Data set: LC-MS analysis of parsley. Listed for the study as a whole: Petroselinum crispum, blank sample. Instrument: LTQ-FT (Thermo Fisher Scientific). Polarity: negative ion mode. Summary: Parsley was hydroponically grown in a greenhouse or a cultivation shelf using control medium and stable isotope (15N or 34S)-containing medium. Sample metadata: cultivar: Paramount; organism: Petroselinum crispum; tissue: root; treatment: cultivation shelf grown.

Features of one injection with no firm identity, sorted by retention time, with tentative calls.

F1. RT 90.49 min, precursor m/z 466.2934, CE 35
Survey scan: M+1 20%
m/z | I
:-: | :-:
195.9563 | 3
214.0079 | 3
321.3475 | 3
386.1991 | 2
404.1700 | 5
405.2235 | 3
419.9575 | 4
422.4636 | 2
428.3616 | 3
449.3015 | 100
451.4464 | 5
Tentative composition C22H45NO7P-. Some main peaks are unassigned, so the spectrum may be mixed.

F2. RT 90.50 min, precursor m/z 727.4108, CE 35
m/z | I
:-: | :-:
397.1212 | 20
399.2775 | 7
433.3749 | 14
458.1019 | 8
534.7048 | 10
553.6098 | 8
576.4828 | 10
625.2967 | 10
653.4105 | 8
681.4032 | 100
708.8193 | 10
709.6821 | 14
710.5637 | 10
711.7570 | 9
Tentative composition C34H63O16-.

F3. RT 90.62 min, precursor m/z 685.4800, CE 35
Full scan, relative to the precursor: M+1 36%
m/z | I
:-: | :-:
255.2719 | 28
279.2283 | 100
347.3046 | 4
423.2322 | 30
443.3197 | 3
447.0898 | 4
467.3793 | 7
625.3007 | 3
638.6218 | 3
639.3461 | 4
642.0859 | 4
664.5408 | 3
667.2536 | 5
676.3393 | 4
Tentative composition C38H70O8P-. Some main peaks are unassigned, so the spectrum may be mixed.
